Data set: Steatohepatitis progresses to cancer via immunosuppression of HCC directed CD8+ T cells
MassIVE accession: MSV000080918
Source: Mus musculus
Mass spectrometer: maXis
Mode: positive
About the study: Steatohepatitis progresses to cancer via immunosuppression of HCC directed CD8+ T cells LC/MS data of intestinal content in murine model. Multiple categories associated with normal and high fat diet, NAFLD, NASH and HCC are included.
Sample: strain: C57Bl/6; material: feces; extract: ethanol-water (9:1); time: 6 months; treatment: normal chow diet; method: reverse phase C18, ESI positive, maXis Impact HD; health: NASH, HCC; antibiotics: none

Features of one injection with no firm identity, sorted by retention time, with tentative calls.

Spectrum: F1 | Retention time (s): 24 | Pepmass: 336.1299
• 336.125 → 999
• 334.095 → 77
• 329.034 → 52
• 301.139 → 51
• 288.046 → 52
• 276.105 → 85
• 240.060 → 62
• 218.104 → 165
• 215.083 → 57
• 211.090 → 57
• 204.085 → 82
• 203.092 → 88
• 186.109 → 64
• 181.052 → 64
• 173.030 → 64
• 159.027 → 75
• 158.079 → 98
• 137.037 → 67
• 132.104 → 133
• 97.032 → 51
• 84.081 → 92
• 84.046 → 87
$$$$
Precursor loses C5H8O4 to 204.085. By mass alone: 132.104 C6H14NO2+, 84.081 C5H10N+, 84.046 C4H6NO+. Often a marker: 84.081 (lysine or pipecolate immonium), 84.046 (glutamate or glutamine fragment); isomers are possible.

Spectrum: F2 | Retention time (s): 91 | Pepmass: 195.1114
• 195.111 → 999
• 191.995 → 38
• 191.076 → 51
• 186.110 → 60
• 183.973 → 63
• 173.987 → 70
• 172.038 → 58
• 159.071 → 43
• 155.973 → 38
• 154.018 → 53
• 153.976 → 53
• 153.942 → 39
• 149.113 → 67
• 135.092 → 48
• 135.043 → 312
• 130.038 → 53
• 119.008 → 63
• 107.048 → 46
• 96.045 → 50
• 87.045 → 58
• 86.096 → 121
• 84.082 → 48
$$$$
Best ion formula, uncertain: C10H15N2O2+. This scan alone may not settle the call.

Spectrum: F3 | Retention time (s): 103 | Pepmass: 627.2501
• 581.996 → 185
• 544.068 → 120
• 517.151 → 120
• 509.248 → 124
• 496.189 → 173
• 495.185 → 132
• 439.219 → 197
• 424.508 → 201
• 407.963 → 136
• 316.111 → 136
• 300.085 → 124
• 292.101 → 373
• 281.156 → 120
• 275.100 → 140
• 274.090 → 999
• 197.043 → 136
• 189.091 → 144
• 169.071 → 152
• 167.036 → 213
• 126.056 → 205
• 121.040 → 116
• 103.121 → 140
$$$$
By mass alone: 126.056 C6H8NO2+.

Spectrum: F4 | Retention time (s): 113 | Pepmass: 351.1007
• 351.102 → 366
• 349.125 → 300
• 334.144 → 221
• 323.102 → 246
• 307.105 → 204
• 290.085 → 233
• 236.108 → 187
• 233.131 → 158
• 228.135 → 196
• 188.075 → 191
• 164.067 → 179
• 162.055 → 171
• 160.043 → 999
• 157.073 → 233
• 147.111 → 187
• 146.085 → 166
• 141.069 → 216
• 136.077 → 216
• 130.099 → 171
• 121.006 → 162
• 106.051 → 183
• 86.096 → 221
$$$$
[M+H]+ of C16H18N2O5S; a weak lead is penicillin v, CC1(C)SC2C(NC(=O)COc3ccccc3)C(=O)N2C1C(=O)O or something close to it. (p = 0.58).
Ranked candidates for C16H18N2O5S [M+H]+: penicillin v, CC1(C)SC2C(NC(=O)COc3ccccc3)C(=O)N2C1C(=O)O (0.58) | other (0.42)

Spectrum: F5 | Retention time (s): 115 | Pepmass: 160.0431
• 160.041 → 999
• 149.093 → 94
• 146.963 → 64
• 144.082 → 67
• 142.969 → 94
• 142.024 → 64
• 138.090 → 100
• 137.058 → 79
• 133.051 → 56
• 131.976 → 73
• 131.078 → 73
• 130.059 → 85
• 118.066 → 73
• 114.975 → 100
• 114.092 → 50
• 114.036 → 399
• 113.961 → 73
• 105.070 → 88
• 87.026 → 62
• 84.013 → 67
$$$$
Best ion formula, uncertain: C6H10NO2S+. This scan alone may not settle the call.

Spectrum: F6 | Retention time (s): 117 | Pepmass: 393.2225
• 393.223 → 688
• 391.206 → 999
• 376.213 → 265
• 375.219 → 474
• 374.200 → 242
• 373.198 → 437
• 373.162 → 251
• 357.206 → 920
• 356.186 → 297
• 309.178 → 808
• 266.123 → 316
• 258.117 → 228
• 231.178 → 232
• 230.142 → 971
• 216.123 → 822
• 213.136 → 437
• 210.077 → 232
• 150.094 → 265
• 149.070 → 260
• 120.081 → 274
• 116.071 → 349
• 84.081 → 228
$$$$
C17H33N2O8+; most likely C17H32N2O8 as [M+H]+. No structure assigned. This scan alone may not settle the call. (p = 0.90)

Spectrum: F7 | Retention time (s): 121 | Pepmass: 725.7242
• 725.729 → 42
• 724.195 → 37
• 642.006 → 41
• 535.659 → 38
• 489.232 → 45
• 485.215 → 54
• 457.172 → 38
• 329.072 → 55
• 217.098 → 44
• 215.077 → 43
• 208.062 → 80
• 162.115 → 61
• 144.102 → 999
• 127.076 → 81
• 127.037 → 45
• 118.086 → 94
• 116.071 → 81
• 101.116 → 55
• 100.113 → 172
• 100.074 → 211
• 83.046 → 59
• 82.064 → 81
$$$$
By mass alone: 118.086 C5H12NO2+, 116.071 C5H10NO2+, 100.113 C6H14N+.

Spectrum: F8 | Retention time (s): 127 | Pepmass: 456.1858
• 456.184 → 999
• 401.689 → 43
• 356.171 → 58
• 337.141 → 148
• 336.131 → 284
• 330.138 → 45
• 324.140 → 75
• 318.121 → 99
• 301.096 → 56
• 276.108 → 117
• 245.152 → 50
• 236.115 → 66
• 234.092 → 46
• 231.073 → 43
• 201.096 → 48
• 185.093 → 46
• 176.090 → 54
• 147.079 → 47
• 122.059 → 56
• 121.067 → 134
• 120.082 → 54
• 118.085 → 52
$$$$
Precursor loses C5H8O4 to 324.140. By mass alone: 118.085 C5H12NO2+.

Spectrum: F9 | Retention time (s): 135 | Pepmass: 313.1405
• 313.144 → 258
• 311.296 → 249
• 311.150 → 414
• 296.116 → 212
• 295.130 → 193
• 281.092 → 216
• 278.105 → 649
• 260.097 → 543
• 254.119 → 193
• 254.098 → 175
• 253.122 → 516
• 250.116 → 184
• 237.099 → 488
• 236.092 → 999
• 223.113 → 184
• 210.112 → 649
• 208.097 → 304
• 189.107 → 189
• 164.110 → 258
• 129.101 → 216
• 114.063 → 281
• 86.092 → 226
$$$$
Precursor loses NH3 to 296.116, H2O to 295.130, H2O + NH3 to 278.105. Best ion formula, uncertain: C14H21N2O6+. This scan alone may not settle the call. (p = 0.79)

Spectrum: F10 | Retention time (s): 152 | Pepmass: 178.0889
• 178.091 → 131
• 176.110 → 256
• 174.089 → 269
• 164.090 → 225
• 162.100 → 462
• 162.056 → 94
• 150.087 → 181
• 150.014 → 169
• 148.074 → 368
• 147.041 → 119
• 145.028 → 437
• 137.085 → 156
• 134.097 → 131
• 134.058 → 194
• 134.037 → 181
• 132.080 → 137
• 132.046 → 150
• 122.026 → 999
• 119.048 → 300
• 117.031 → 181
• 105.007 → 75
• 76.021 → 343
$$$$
Precursor loses C4H8 to 122.026.

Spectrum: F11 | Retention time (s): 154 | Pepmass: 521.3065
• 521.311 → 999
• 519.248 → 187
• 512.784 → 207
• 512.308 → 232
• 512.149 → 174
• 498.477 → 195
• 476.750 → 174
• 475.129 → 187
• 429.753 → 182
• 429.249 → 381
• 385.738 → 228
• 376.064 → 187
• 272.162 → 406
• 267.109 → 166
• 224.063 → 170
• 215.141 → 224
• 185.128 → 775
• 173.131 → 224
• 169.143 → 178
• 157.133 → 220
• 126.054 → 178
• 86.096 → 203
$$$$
Best ion formula, uncertain: C25H41N6O6+. Another ion of the same compound would help confirm this. (p = 0.54)

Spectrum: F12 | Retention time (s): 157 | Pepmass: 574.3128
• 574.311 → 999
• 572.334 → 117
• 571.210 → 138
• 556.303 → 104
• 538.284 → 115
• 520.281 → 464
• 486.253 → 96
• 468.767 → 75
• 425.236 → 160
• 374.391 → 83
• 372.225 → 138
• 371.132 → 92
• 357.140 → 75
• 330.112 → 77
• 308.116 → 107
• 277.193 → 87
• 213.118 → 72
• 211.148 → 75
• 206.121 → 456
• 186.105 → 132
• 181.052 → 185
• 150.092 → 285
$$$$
Precursor loses H2O to 556.303, 3 H2O to 520.281.

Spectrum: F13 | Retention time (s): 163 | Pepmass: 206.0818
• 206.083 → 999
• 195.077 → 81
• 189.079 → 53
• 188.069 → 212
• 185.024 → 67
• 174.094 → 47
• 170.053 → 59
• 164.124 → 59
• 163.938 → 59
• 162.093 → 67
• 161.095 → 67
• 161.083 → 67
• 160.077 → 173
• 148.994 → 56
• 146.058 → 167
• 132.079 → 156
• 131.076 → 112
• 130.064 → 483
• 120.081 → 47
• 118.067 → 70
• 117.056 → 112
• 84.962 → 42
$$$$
Precursor loses CO2 to 162.093, CH2O2 to 160.077. Likely Indolelactic acid, O=C(O)C(O)Cc1c[nH]c2ccccc12 (C11H11NO3, [M+H]+). Likely class: Indoles and derivatives. (p = 0.83).
Ranked candidates for C11H11NO3 [M+H]+: Indolelactic acid, O=C(O)C(O)Cc1c[nH]c2ccccc12 (0.83) | other (0.17)

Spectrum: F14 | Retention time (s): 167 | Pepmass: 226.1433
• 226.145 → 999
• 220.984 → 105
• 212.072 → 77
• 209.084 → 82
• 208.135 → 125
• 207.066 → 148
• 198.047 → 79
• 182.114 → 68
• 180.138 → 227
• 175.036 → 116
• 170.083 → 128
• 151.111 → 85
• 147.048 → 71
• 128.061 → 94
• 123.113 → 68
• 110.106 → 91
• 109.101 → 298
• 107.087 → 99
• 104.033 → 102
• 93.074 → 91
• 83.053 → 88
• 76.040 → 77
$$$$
Precursor loses CH2O2 to 180.138, C2H5NO2 to 151.111. Best ion formula, uncertain: C12H20NO3+.

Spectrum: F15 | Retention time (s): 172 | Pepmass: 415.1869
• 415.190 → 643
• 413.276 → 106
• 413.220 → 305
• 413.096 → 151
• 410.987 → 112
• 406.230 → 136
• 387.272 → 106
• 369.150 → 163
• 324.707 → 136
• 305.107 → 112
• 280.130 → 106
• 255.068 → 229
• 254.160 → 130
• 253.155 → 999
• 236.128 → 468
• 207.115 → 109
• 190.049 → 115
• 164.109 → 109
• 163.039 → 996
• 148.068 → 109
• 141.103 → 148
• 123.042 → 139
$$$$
Best ion formula, uncertain: C22H27N2O6+. (p = 0.59).
Ranked candidates for C22H26N2O6 [M+H]+: O=C(C=Cc1ccc(O)c(O)c1)NCCCCNC(=O)CCc1ccc(O)c(O)c1 (in silico) (0.11) | other (0.89)

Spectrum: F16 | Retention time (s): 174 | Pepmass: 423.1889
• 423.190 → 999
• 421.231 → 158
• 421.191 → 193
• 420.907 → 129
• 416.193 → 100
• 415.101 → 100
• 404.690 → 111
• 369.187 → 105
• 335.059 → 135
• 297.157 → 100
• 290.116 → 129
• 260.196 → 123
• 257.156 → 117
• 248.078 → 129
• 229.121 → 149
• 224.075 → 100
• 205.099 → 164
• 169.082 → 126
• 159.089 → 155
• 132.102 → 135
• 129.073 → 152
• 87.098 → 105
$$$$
C22H28N2NaO5+; most likely C22H28N2O5 as [M+Na]+. No structure assigned. Likely class: Phenols. Another ion of the same compound would help confirm this. (p = 0.86)

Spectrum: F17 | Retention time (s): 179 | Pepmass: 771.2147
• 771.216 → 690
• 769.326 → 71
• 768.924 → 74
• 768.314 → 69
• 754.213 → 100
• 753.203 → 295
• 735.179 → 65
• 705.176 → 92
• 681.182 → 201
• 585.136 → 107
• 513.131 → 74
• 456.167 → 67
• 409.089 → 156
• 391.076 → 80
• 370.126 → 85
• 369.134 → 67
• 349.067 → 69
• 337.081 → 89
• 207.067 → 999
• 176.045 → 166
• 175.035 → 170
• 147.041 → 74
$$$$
Precursor loses H2O to 753.203. Best ion formula, uncertain: C37H39O18+. This scan alone may not settle the call. (p = 0.78)

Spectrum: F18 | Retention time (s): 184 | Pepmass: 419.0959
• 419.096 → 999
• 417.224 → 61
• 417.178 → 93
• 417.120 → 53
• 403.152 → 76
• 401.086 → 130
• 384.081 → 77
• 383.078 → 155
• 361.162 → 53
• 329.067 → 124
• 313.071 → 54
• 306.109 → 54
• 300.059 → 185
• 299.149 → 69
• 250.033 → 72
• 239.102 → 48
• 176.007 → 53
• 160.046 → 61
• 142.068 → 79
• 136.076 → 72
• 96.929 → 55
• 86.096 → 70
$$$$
Precursor loses H2O to 401.086, 2 H2O to 383.078. By mass alone: 86.096 C5H12N+. Often a marker: 86.096 (leucine or isoleucine immonium); isomers are possible.

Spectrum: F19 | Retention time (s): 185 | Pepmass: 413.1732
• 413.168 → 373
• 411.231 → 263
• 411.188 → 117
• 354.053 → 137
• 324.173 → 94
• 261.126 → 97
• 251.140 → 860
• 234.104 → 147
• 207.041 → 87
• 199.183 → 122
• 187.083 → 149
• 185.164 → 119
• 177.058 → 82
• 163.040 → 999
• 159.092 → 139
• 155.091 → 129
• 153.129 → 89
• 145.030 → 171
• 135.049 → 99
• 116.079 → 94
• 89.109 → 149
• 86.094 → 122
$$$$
Best ion formula, uncertain: C22H25N2O6+. (p = 0.58).
Ranked candidates for C22H24N2O6 [M+H]+: Dicaffeoylputrescine, O=C(C=Cc1ccc(O)c(O)c1)NCCCCNC(=O)C=Cc1ccc(O)c(O)c1 (0.31) | O=C(C=Cc1ccc(O)c(O)c1)NCCCC(NC(=O)Cc1ccccc1)C(=O)O (0.11) | other (0.58)

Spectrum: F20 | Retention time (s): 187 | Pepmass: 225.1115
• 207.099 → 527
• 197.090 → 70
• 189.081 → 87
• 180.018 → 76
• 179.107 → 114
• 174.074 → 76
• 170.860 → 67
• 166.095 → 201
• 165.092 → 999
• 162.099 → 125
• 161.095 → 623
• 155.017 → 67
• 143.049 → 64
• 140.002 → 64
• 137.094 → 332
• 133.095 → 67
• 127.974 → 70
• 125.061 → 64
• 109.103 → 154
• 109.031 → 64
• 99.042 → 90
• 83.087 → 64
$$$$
Precursor loses H2O to 207.099, CH2O2 to 179.107, C2H4O2 to 165.092, CH2O2 + H2O to 161.095. C12H17O4+; most likely C12H16O4 as [M+H]+. No structure assigned. (p = 0.77)

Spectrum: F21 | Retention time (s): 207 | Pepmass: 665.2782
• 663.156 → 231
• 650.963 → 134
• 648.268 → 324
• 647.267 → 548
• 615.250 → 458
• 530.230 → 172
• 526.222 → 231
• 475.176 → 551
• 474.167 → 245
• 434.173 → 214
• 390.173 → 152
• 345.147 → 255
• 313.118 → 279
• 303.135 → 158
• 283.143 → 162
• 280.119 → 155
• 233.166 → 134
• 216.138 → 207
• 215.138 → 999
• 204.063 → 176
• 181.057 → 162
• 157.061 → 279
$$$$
Precursor loses H2O to 647.267. Candidate ion formulas, none certain: C28H45N2O16+ 0.18.

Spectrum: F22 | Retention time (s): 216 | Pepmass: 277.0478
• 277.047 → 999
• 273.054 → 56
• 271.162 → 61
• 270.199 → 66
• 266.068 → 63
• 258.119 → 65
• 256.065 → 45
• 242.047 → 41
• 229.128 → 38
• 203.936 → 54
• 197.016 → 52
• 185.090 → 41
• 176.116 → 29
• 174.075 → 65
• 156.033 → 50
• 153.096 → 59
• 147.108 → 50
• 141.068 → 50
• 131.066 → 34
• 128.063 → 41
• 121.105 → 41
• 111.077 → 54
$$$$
Best ion formula, uncertain: C15H10NaO4+. Another ion of the same compound would help confirm this.
